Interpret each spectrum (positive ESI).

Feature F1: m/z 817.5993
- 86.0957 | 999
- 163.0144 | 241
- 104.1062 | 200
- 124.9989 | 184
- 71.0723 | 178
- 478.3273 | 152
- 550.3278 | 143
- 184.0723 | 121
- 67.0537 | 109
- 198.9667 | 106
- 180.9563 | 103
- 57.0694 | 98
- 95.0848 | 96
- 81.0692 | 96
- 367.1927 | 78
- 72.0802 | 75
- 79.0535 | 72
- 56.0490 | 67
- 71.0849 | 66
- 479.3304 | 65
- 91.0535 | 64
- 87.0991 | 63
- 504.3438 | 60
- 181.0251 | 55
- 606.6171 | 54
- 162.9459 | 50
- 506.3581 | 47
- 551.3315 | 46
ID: By mass alone: 104.1062 C5H14NO+, 95.0848 C7H11+, 91.0535 C7H7+, 86.0957 C5H12N+, 81.0692 C6H9+, 79.0535 C6H7+, 72.0802 C4H10N+, 71.0849 C5H11+, 67.0537 C5H7+, 57.0694 C4H9+, 56.0490 C3H6N+. No formula scored well. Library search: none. tR 17.4 min.

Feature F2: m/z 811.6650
- 184.0726 | 999 (C5H15NO4P+)
- 86.0957 | 254 (C5H12N+)
- 146.9810 | 200
- 124.9990 | 85 (C2H6O4P+)
- 60.0803 | 35
- 71.0723 | 34
ID: Likely the lipid SM 42:3;O2 (C47H91N2O6P, [M+H]+). Confidence 0.76. tR 17.4 min.

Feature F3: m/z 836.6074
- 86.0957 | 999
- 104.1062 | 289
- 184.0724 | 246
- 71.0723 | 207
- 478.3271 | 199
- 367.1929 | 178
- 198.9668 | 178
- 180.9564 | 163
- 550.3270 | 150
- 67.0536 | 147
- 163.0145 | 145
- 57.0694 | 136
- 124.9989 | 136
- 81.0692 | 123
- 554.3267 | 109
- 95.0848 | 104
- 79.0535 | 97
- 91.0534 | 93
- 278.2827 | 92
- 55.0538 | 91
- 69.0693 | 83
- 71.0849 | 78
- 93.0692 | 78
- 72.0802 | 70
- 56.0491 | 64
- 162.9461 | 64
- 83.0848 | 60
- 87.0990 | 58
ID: By mass alone: 104.1062 C5H14NO+, 95.0848 C7H11+, 93.0692 C7H9+, 91.0534 C7H7+, 86.0957 C5H12N+, 83.0848 C6H11+, 81.0692 C6H9+, 79.0535 C6H7+, 72.0802 C4H10N+, 71.0849 C5H11+, 69.0693 C5H9+, 67.0536 C5H7+, 57.0694 C4H9+, 56.0491 C3H6N+, 55.0538 C4H7+. No formula scored well. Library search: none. tR 17.4 min.

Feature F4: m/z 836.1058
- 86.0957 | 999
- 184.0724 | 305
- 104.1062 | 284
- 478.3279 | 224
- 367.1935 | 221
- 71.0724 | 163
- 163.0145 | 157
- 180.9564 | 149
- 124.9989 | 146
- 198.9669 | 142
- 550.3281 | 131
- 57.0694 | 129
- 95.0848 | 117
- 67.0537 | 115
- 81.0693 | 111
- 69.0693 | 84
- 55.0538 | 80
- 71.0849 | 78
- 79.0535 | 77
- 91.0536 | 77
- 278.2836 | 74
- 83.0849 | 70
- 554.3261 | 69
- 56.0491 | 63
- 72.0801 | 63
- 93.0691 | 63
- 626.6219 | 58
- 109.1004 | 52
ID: By mass alone: 109.1004 C8H13+, 104.1062 C5H14NO+, 95.0848 C7H11+, 93.0691 C7H9+, 91.0536 C7H7+, 86.0957 C5H12N+, 83.0849 C6H11+, 81.0693 C6H9+, 79.0535 C6H7+, 72.0801 C4H10N+, 71.0849 C5H11+, 69.0693 C5H9+, 67.0537 C5H7+, 57.0694 C4H9+, 56.0491 C3H6N+, 55.0538 C4H7+. No formula scored well. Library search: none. tR 17.4 min.

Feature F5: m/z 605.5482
- 57.0694 | 999 (C4H9+)
- 95.0848 | 930 (C7H11+)
- 71.0849 | 794 (C5H11+)
- 605.5477 | 776 (C39H73O4+ (precursor))
- 81.0692 | 761 (C6H9+)
- 69.0693 | 703 (C5H9+)
- 83.0848 | 635 (C6H11+)
- 67.0537 | 583 (C5H7+)
- 109.1003 | 537 (C8H13+)
- 97.1004 | 503 (C7H13+)
- 85.1004 | 456 (C6H13+)
- 55.0538 | 407 (C4H7+)
- 121.1003 | 303 (C9H13+)
- 135.1159 | 239 (C10H15+)
- 93.0692 | 231 (C7H9+)
- 111.1159 | 225 (C8H15+)
- 123.1160 | 203 (C9H15+)
- 265.2519 | 201
- 267.2674 | 142
- 79.0535 | 121 (C6H7+)
- 107.0846 | 113 (C8H11+)
- 149.1316 | 104 (C11H17+)
- 137.1317 | 100 (C10H17+)
- 247.2402 | 84 (C18H31+)
- 151.1469 | 69 (C11H19+)
- 125.1316 | 62 (C9H17+)
- 232.9264 | 52
- 85.0642 | 50 (C5H9O+)
ID: Best ion formula, uncertain: C39H73O4+. Class: Glycerolipids. Confidence 0.83. tR 17.4 min.

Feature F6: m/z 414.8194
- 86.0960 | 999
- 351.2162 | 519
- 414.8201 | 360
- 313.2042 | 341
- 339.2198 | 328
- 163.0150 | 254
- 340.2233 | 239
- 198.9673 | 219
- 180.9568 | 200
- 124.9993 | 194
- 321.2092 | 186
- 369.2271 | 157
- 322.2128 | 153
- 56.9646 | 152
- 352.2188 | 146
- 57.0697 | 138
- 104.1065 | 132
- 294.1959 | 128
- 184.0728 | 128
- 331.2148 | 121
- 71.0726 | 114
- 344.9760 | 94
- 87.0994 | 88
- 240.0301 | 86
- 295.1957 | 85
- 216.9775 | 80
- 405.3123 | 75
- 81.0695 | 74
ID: By mass alone: 104.1065 C5H14NO+, 86.0960 C5H12N+, 81.0695 C6H9+, 57.0697 C4H9+. No formula scored well. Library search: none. tR 17.4 min.

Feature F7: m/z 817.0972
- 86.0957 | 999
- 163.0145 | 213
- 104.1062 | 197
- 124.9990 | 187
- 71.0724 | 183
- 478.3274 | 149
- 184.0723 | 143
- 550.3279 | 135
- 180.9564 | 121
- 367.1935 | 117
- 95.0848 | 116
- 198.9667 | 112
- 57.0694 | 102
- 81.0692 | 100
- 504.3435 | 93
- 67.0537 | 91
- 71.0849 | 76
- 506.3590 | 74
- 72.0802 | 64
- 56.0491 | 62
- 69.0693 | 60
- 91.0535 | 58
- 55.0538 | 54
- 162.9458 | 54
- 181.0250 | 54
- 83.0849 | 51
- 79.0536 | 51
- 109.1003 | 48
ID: By mass alone: 104.1062 C5H14NO+, 95.0848 C7H11+, 91.0535 C7H7+, 86.0957 C5H12N+, 83.0849 C6H11+, 81.0692 C6H9+, 79.0536 C6H7+, 72.0802 C4H10N+, 71.0849 C5H11+, 69.0693 C5H9+, 67.0537 C5H7+, 57.0694 C4H9+, 56.0491 C3H6N+, 55.0538 C4H7+. No formula scored well. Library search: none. tR 17.4 min.

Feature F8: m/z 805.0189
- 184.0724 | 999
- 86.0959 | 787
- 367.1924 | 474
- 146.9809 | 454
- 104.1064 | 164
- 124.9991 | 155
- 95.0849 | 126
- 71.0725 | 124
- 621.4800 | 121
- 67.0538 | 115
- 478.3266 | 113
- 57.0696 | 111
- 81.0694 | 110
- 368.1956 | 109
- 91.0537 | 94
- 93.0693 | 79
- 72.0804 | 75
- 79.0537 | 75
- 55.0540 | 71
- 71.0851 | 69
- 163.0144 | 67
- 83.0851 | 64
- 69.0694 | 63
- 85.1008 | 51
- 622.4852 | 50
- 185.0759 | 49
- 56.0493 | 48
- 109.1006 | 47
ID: By mass alone: 104.1064 C5H14NO+, 95.0849 C7H11+, 93.0693 C7H9+, 91.0537 C7H7+, 86.0959 C5H12N+, 85.1008 C6H13+, 83.0851 C6H11+, 81.0694 C6H9+, 79.0537 C6H7+, 72.0804 C4H10N+, 71.0851 C5H11+, 69.0694 C5H9+, 67.0538 C5H7+, 57.0696 C4H9+, 55.0540 C4H7+. No formula scored well. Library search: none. tR 17.4 min.

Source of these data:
Source: Homo sapiens
Acquired on: Orbitrap Fusion Lumos
Material: plasma (NIST RM 8231 suite)
Group: suite 3 material B
Extract: cold ethanol protein precipitation
Method: C18 HSS T3, positive mode
Data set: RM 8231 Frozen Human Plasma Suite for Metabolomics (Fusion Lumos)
